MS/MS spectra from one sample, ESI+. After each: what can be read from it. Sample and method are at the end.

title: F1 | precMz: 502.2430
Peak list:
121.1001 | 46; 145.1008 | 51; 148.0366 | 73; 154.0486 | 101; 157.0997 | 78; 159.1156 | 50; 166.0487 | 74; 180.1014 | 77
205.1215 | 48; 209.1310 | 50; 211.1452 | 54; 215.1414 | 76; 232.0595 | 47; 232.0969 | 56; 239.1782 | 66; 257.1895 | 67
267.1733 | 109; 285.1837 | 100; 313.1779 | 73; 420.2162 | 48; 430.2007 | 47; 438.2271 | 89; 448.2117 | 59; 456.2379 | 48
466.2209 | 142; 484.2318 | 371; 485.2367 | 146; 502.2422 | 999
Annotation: Tentative composition C27H36NO8+. (p = 0.55). Observed at 5.6 min.
Assigned peaks: 121.1001 = C9H13+ | 145.1008 = C11H13+ | 154.0486 = C7H8NO3+ | 157.0997 = C12H13+ | 159.1156 = C12H15+ | 166.0487 = C8H8NO3+ | 180.1014 = C10H14NO2+ | 205.1215 = C13H17O2+ | 209.1310 = C16H17+ | 211.1452 = C16H19+ | 215.1414 = C15H19O+ | 232.0595 = C12H10NO4+ | 232.0969 = C13H14NO3+ | 239.1782 = C18H23+ | 257.1895 = C18H25O+ | 267.1733 = C19H23O+ | 285.1837 = C19H25O2+ | 313.1779 = C20H25O3+ | 420.2162 = C26H30NO4+ | 430.2007 = C27H28NO4+ | 438.2271 = C26H32NO5+ | 448.2117 = C27H30NO5+ | 456.2379 = C26H34NO6+ | 466.2209 = C27H32NO6+ | 484.2318 = C27H34NO7+ | 502.2422 = precursor

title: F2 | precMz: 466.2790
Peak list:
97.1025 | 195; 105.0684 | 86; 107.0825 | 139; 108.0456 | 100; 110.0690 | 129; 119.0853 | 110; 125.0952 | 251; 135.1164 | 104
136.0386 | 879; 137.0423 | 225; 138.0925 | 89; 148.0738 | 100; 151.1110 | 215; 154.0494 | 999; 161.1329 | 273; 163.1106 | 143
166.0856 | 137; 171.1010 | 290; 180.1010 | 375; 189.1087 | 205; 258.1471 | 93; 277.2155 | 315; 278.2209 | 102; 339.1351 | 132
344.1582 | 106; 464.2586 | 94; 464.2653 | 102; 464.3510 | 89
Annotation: Likely formula C25H39NO7 ([M+H]+, ion C25H40NO7+). (p = 0.76). Observed at 5.9 min.
Assigned peaks: 97.1025 = C7H13+ | 105.0684 = C8H9+ | 108.0456 = C6H6NO+ | 119.0853 = C9H11+ | 125.0952 = C8H13O+ | 135.1164 = C10H15+ | 136.0386 = C7H6NO2+ | 138.0925 = C8H12NO+ | 148.0738 = C9H10NO+ | 151.1110 = C10H15O+ | 154.0494 = C7H8NO3+ | 161.1329 = C12H17+ | 163.1106 = C11H15O+ | 166.0856 = C9H12NO2+ | 171.1010 = C9H15O3+ | 180.1010 = C10H14NO2+ | 258.1471 = C16H20NO2+ | 277.2155 = C18H29O2+

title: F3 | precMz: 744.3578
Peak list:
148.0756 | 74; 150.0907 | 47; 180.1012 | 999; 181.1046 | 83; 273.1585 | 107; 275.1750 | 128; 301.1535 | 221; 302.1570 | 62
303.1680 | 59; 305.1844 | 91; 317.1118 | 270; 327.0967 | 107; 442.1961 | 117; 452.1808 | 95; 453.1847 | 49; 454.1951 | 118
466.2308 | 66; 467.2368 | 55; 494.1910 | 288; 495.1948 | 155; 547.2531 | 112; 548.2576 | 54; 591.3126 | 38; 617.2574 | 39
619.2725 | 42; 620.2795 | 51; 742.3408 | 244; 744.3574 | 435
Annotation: Tentative formulas, best first: C39H54NO13+ 0.42; C46H50NO8+ 0.36; C34H54N3O15+ 0.09. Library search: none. Observed at 5.9 min.

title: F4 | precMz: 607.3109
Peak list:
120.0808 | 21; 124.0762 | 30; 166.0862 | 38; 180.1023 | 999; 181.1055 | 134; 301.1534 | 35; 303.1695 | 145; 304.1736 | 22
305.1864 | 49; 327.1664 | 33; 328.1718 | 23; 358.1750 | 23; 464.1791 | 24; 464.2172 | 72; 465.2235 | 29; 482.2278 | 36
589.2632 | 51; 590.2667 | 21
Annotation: Likely formula C33H42N4O7 ([M+H]+, ion C33H43N4O7+). Class: Tetrapyrroles and derivatives. (p = 0.84). Observed at 5.6 min.
Assigned peaks: 180.1023 = C10H14NO2+ | 303.1695 = C17H23N2O3+

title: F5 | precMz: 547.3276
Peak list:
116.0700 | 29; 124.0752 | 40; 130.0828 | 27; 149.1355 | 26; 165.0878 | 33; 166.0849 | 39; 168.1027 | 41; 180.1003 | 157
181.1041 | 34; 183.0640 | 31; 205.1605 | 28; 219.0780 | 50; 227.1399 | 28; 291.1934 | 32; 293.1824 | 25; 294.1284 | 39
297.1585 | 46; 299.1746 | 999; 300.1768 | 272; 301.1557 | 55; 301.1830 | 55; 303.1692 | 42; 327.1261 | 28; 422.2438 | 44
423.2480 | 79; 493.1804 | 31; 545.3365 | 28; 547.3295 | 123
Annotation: Likely formula C32H42N4O4 ([M+H]+, ion C32H43N4O4+). This scan alone may not settle the call. (p = 0.75). Observed at 6.0 min.
Assigned peaks: 124.0752 = C7H10NO+ | 168.1027 = C9H14NO2+ | 180.1003 = C10H14NO2+ | 299.1746 = C18H23N2O2+ | 303.1692 = C17H23N2O3+ | 423.2480 = C27H35O4+ | 547.3295 = precursor

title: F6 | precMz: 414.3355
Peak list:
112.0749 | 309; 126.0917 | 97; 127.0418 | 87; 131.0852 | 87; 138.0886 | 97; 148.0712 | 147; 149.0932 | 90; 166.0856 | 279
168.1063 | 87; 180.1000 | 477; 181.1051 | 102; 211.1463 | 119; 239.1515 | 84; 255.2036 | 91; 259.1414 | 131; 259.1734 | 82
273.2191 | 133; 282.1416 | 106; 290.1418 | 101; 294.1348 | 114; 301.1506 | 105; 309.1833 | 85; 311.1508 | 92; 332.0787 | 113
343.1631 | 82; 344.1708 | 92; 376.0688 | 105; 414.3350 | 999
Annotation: Tentative composition C27H44NO2+. Observed at 5.9 min.

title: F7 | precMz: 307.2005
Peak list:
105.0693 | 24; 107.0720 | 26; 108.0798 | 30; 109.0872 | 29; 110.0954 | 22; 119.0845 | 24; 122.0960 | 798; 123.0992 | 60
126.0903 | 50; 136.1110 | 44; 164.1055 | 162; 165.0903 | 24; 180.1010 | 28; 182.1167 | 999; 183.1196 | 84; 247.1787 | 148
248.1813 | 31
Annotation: Tentative composition C17H27N2O3+. (p = 0.51). Observed at 5.7 min.
Assigned peaks: 122.0960 = C8H12N+ | 126.0903 = C7H12NO+ | 136.1110 = C9H14N+ | 164.1055 = C10H14NO+ | 182.1167 = C10H16NO2+ | 247.1787 = C15H23N2O+

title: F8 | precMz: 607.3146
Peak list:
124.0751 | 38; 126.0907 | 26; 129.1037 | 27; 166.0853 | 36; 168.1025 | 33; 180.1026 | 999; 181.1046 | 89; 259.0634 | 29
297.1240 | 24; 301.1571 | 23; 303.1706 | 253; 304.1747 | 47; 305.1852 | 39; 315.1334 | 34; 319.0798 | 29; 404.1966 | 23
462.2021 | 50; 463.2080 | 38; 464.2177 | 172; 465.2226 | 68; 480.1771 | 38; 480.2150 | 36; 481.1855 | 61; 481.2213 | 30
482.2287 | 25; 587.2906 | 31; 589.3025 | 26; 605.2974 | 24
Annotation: Likely formula C33H42N4O7 ([M+H]+, ion C33H43N4O7+). Class: Tetrapyrroles and derivatives. This scan alone may not settle the call. (p = 0.83). Observed at 5.5 min.
Assigned peaks: 180.1026 = C10H14NO2+

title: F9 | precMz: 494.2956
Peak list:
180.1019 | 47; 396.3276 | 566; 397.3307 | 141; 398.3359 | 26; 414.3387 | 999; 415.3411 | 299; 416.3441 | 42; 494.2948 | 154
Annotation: Likely formula C27H43NO5S ([M+H]+, ion C27H44NO5S+). (p = 0.81). Observed at 5.5 min.
Assigned peaks: 180.1019 = C10H14NO2+ | 396.3276 = C27H42NO+ | 414.3387 = C27H44NO2+ | 494.2948 = precursor

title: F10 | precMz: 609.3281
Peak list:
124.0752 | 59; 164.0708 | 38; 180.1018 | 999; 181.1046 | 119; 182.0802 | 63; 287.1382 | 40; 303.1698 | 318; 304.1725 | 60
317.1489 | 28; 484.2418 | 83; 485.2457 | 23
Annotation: Likely formula C33H44N4O7 ([M+H]+, ion C33H45N4O7+). Class: Tetrapyrroles and derivatives. (p = 0.87). Observed at 6.0 min.
Possible structures for C33H44N4O7 [M+H]+ (probability): CCC1=C(C)C(Cc2[nH]c(Cc3[nH]c(CC4NC(=O)C(C)=C4CCO)c(C)c3CCC(=O)O)c(CCC(=O)O)c2C)NC1=O, p=30% | CC=C1C(=O)NC(Cc2[nH]c(Cc3[nH]c(=CC4NC(=O)C(C)C4CC)c(=CO)c3CCC(=O)O)c(CCC(=O)O)c2C)C1C, p=4% | CCC1C(=O)NC(Cc2[nH]c(Cc3[nH]c(C=C4NC(=O)C(C)C4CC)c(C)c3CCC(=O)O)c(CCC(=O)O)c2C)C1=CO, p=4% | other, p=62%
Assigned peaks: 124.0752 = C7H10NO+ | 180.1018 = C10H14NO2+ | 182.0802 = C9H12NO3+ | 287.1382 = C16H19N2O3+ | 303.1698 = C17H23N2O3+

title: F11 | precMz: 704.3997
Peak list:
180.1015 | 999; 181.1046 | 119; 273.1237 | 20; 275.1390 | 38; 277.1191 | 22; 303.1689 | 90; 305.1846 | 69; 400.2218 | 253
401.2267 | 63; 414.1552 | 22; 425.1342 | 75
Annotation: Tentative formulas, best first: C38H58NO11+ 0.12. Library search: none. Observed at 5.6 min.

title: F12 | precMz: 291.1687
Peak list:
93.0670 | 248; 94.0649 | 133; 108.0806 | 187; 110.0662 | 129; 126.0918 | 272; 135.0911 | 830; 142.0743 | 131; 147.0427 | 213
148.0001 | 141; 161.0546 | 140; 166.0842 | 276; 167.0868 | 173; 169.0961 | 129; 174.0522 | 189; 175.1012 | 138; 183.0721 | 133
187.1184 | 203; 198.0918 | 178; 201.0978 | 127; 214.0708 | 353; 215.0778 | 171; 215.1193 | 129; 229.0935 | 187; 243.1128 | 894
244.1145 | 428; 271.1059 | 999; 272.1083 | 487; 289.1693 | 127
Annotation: Tentative composition C16H23N2O3+. This scan alone may not settle the call. Some main peaks are unassigned, so the spectrum may be mixed. Observed at 5.9 min.

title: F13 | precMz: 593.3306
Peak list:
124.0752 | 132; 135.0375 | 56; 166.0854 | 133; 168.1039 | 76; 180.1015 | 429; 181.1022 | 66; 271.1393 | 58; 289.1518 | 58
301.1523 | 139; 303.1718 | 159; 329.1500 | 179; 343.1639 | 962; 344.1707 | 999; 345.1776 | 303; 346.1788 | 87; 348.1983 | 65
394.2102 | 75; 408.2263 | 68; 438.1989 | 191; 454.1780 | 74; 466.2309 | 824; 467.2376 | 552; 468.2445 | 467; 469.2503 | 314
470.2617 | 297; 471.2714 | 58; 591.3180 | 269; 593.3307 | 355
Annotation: Likely formula C33H44N4O6 ([M+H]+, ion C33H45N4O6+). Class: Tetrapyrroles and derivatives. (p = 0.81). Observed at 6.0 min.
Possible structures for C33H44N4O6 [M+H]+ (probability): CCC1=C(C)C(=O)NC1CC1=NC(=Cc2[nH]c(CC3NC(=O)C(CC)C3C)c(C)c2CCC(=O)O)C(CCC(=O)O)=C1C (in silico), p=12% | CCC=C(C)C(Cc1[nH]c(C=C2N=C(CC3NC(=O)C(C)=C3CC)C(C)=C2CCC(=O)O)c(CCC(=O)O)c1C)NC=O, p=4% | other, p=84%
Assigned peaks: 124.0752 = C7H10NO+ | 166.0854 = C9H12NO2+ | 180.1015 = C10H14NO2+ | 271.1393 = C11H19N4O4+ | 394.2102 = C23H28N3O3+ | 408.2263 = C24H30N3O3+ | 438.1989 = C24H28N3O5+ | 467.2376 = C28H35O6+ | 468.2445 = C26H34N3O5+ | 469.2503 = C30H33N2O3+ | 470.2617 = C26H36N3O5+ | 593.3307 = precursor

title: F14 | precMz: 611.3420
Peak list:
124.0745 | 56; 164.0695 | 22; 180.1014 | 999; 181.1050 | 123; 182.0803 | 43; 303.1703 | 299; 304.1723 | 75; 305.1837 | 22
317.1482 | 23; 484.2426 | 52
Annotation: Likely formula C33H46N4O7 ([M+H]+, ion C33H47N4O7+). Class: Tetrapyrroles and derivatives. (p = 0.85). Observed at 6.0 min.
Assigned peaks: 124.0745 = C7H10NO+ | 180.1014 = C10H14NO2+ | 182.0803 = C9H12NO3+

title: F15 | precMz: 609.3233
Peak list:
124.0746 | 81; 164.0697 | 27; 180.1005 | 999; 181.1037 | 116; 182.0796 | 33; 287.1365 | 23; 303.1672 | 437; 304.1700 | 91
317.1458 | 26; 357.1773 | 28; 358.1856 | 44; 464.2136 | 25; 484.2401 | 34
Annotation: Likely formula C33H44N4O7 ([M+H]+, ion C33H45N4O7+). Class: Tetrapyrroles and derivatives. (p = 0.86). Observed at 5.8 min.
Possible structures for C33H44N4O7 [M+H]+ (probability): CCC1=C(C)C(Cc2[nH]c(Cc3[nH]c(CC4NC(=O)C(C)=C4CCO)c(C)c3CCC(=O)O)c(CCC(=O)O)c2C)NC1=O, p=30% | CC=C1C(=O)NC(Cc2[nH]c(Cc3[nH]c(=CC4NC(=O)C(C)C4CC)c(=CO)c3CCC(=O)O)c(CCC(=O)O)c2C)C1C, p=4% | CCC1C(=O)NC(Cc2[nH]c(Cc3[nH]c(C=C4NC(=O)C(C)C4CC)c(C)c3CCC(=O)O)c(CCC(=O)O)c2C)C1=CO, p=4% | other, p=62%
Assigned peaks: 124.0746 = C7H10NO+ | 180.1005 = C10H14NO2+ | 358.1856 = C17H28NO7+

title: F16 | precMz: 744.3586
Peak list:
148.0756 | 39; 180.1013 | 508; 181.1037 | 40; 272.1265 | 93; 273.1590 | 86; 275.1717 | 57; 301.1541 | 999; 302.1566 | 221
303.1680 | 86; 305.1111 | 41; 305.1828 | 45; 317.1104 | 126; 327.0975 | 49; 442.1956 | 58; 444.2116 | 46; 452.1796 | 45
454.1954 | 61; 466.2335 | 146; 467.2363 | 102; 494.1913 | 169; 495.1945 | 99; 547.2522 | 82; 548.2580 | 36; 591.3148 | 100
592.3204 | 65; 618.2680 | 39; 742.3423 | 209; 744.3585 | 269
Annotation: Tentative formulas, best first: C39H54NO13+ 0.12. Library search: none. Observed at 5.9 min.

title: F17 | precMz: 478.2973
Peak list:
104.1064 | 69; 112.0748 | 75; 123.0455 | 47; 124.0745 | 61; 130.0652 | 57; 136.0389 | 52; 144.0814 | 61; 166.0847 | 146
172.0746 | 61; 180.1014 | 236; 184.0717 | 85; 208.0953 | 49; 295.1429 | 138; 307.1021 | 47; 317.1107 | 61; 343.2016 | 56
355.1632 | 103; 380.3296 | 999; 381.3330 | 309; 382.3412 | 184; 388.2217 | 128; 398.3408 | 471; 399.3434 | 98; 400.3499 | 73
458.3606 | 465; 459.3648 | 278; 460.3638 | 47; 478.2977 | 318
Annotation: Tentative composition C27H44NO4S+. This ion alone may not settle the call. (p = 0.59). Observed at 5.9 min.
Assigned peaks: 104.1064 = C5H14NO+ | 112.0748 = C6H10NO+ | 124.0745 = C7H10NO+ | 130.0652 = C9H8N+ | 136.0389 = C7H6NO2+ | 144.0814 = C10H10N+ | 166.0847 = C9H12NO2+ | 172.0746 = C11H10NO+ | 180.1014 = C10H14NO2+ | 208.0953 = C11H14NO3+ | 307.1021 = C16H19O4S+ | 380.3296 = C27H42N+ | 398.3408 = C27H44NO+ | 478.2977 = precursor

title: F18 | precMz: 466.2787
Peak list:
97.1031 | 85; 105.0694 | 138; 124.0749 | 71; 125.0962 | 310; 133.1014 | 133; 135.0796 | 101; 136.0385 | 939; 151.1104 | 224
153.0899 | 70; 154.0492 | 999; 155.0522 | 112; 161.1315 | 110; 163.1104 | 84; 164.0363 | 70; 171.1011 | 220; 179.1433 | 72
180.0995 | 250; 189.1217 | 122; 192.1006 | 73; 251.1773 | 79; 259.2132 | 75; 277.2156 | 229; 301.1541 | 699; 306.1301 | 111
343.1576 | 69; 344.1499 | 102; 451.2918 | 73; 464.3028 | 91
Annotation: Likely formula C25H39NO7 ([M+H]+, ion C25H40NO7+). (p = 0.75). Observed at 6.0 min.
Assigned peaks: 105.0694 = C8H9+ | 124.0749 = C7H10NO+ | 125.0962 = C8H13O+ | 133.1014 = C10H13+ | 135.0796 = C9H11O+ | 136.0385 = C7H6NO2+ | 151.1104 = C10H15O+ | 153.0899 = C9H13O2+ | 154.0492 = C7H8NO3+ | 161.1315 = C12H17+ | 163.1104 = C11H15O+ | 171.1011 = C9H15O3+ | 179.1433 = C12H19O+ | 192.1006 = C11H14NO2+ | 251.1773 = C19H23+ | 277.2156 = C18H29O2+ | 306.1301 = C16H20NO5+

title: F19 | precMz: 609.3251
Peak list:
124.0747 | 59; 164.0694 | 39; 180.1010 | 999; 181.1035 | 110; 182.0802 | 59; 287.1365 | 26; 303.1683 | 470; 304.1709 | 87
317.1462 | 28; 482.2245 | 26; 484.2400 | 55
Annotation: Likely formula C33H44N4O7 ([M+H]+, ion C33H45N4O7+). Class: Tetrapyrroles and derivatives. (p = 0.87). Observed at 5.9 min.
Possible structures for C33H44N4O7 [M+H]+ (probability): CCC1=C(C)C(Cc2[nH]c(Cc3[nH]c(CC4NC(=O)C(C)=C4CCO)c(C)c3CCC(=O)O)c(CCC(=O)O)c2C)NC1=O, p=30% | CC=C1C(=O)NC(Cc2[nH]c(Cc3[nH]c(=CC4NC(=O)C(C)C4CC)c(=CO)c3CCC(=O)O)c(CCC(=O)O)c2C)C1C, p=4% | CCC1C(=O)NC(Cc2[nH]c(Cc3[nH]c(C=C4NC(=O)C(C)C4CC)c(C)c3CCC(=O)O)c(CCC(=O)O)c2C)C1=CO, p=4% | other, p=62%
Assigned peaks: 124.0747 = C7H10NO+ | 180.1010 = C10H14NO2+ | 182.0802 = C9H12NO3+ | 484.2400 = C26H34N3O6+

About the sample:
Organisms in the study include: Homo sapiens, Rattus norvegicus
MS platform: maXis
Preparation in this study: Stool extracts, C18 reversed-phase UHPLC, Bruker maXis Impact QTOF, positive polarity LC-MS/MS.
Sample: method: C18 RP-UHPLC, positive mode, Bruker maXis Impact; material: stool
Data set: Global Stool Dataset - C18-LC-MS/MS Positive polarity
